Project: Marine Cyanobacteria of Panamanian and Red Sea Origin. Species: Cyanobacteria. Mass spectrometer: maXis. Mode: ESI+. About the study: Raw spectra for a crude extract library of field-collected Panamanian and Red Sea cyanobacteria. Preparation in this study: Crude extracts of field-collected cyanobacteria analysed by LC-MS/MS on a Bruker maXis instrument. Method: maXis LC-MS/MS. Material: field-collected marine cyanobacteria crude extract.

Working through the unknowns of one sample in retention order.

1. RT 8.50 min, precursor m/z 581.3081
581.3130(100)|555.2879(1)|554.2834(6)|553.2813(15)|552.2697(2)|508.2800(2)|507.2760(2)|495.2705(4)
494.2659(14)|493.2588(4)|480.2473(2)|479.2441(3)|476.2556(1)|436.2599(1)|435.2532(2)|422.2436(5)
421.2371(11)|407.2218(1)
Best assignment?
Likely formula C35H40N4O4 ([M+H]+, ion C35H41N4O4+).
Peaks: 479.2441 C30H31N4O2+; 493.2588 C31H33N4O2+ (loss of C4H8O2); 494.2659 C33H36NO3+ (loss of C2H5N3O); 507.2760 C32H35N4O2+ (loss of C3H6O2); 508.2800 C34H38NO3+ (loss of CH3N3O); 553.2813 C33H37N4O4+ (loss of C2H4); 581.3130 precursor

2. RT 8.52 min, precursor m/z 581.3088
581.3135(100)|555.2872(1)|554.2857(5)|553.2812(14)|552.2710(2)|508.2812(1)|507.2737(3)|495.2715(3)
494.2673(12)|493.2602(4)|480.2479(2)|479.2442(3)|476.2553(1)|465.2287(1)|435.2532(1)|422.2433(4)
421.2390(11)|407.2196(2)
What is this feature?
Likely formula C35H40N4O4 ([M+H]+, ion C35H41N4O4+).
Peaks: 479.2442 C30H31N4O2+; 493.2602 C31H33N4O2+ (loss of C4H8O2); 494.2673 C33H36NO3+ (loss of C2H5N3O); 507.2737 C32H35N4O2+ (loss of C3H6O2); 508.2812 C34H38NO3+ (loss of CH3N3O); 553.2812 C33H37N4O4+ (loss of C2H4); 581.3135 precursor

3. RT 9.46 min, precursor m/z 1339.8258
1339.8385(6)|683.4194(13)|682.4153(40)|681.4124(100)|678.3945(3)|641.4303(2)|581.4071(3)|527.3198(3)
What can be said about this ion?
The ion is C84H116NaO12+. Some main peaks are unassigned, so the spectrum may be mixed.

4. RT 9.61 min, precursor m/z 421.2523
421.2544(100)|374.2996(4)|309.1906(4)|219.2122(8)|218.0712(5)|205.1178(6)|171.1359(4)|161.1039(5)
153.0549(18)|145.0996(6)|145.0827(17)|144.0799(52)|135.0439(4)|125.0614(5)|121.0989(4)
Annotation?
Likely CC(C=CC=C(C)c1cc(C(C)(C)C)cc(C(C)(C)C)c1OCC(F)F)=CC(=O)O (C25H34F2O3, [M+H]+). This scan alone may not settle the call.
Possible structures for C25H34F2O3 [M+H]+ (probability): 0.80 CC(C=CC=C(C)c1cc(C(C)(C)C)cc(C(C)(C)C)c1OCC(F)F)=CC(=O)O; 0.20 none of these
Peaks: 145.0996 C11H13+; 153.0549 C8H9O3+; 421.2544 precursor

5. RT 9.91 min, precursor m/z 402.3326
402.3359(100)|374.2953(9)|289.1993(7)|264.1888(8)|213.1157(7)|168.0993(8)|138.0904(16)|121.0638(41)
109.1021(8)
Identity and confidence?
Likely formula C26H43NO2 ([M+H]+, ion C26H44NO2+).
Peaks: 109.1021 C8H13+; 121.0638 C8H9O+; 138.0904 C8H12NO+; 402.3359 precursor

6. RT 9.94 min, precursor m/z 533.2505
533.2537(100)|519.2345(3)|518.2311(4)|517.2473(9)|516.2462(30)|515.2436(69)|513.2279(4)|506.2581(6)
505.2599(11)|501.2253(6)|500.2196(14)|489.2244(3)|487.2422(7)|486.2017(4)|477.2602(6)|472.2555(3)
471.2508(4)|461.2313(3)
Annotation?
Ion formula probably C33H33N4O3+.
Peaks: 461.2313 C30H29N4O+ (loss of C3H4O2); 471.2508 C32H31N4+ (loss of CH2O3); 477.2602 C31H33N4O+ (loss of C2O2); 489.2244 C31H29N4O2+ (loss of C2H4O); 505.2599 C32H33N4O2+ (loss of CO); 515.2436 C33H31N4O2+ (loss of H2O); 519.2345 C32H31N4O3+ (loss of CH2); 533.2537 precursor

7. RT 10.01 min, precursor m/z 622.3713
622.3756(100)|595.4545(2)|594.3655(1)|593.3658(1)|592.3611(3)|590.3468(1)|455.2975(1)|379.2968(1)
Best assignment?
Ion formula probably C35H53NNaO7+.
Peaks: 590.3468 C34H49NNaO6+ (loss of CH4O); 592.3611 C34H51NNaO6+ (loss of CH2O); 622.3756 precursor

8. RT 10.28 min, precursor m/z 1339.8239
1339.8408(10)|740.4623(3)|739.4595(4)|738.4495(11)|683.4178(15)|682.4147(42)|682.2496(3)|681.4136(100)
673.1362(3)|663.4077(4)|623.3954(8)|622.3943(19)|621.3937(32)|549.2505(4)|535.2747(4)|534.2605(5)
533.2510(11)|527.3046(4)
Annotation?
The ion is C84H116NaO12+. Some main peaks are unassigned, so the spectrum may be mixed.

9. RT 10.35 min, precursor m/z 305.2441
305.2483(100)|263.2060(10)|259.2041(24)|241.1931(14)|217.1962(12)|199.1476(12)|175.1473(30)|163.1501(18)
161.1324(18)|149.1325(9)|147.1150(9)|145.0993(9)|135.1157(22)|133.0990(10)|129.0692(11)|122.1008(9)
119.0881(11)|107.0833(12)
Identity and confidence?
Ion formula probably C20H33O2+.
Peaks: 129.0692 C10H9+; 135.1157 C10H15+; 145.0993 C11H13+; 147.1150 C11H15+; 149.1325 C11H17+; 161.1324 C12H17+; 163.1501 C12H19+; 175.1473 C13H19+; 217.1962 C16H25+ (loss of C4H8O2); 241.1931 C18H25+ (loss of C2H8O2); 259.2041 C18H27O+ (loss of C2H6O); 305.2483 precursor

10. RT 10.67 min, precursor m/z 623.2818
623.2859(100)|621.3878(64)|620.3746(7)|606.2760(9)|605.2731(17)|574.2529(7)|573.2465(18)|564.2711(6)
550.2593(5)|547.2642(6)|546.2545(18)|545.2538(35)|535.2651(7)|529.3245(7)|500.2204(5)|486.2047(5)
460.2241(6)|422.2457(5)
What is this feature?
Likely formula C36H38N4O6 ([M+H]+, ion C36H39N4O6+). This scan alone may not settle the call.
Peaks: 545.2538 C34H33N4O3+ (loss of C2H6O3); 546.2545 C31H36N3O6+ (loss of C5H3N); 550.2593 C35H36NO5+ (loss of CH3N3O); 573.2465 C35H33N4O4+ (loss of CH6O2); 605.2731 C36H37N4O5+ (loss of H2O); 623.2859 precursor

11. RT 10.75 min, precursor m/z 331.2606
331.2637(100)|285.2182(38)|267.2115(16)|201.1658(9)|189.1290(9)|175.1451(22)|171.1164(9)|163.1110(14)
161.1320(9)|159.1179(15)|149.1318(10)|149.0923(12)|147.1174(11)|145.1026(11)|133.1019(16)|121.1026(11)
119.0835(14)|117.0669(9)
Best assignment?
The ion is C22H35O2+. Class: Fatty Acyls.
Peaks: 121.1026 C9H13+; 133.1019 C10H13+; 145.1026 C11H13+; 147.1174 C11H15+; 149.1318 C11H17+; 159.1179 C12H15+; 161.1320 C12H17+; 163.1110 C11H15O+; 171.1164 C13H15+; 189.1290 C13H17O+; 201.1658 C15H21+; 267.2115 C20H27+ (loss of C2H8O2); 285.2182 C20H29O+ (loss of C2H6O); 331.2637 precursor

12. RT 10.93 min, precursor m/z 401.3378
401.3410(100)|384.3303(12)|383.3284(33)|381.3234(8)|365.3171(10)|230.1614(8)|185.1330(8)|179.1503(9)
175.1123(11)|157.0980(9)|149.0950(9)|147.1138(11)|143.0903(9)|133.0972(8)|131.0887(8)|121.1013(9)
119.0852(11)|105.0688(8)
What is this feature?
Ion formula probably C27H45O2+.

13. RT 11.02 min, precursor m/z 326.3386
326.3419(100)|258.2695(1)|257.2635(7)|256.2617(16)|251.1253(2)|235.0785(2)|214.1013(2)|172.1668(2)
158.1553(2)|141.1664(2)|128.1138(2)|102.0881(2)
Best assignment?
Ion formula probably C21H44NO+. This scan alone may not settle the call.

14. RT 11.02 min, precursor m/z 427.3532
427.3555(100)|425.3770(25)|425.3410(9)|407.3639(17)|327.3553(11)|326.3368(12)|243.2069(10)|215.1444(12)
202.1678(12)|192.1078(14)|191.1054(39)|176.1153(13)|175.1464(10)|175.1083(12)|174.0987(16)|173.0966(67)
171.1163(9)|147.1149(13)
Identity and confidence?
Ion formula probably C29H47O2+.

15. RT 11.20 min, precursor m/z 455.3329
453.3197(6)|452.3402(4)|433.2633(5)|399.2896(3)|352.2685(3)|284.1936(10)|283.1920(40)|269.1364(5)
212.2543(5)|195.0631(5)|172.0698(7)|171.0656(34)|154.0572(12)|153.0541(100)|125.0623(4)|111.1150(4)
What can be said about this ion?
Ion formula probably C26H47O6+. Another ion of the same compound would help confirm this.
Peaks: 153.0541 C8H9O3+; 171.0656 C8H11O4+; 195.0631 C10H11O4+; 269.1364 C14H21O5+; 283.1920 C16H27O4+
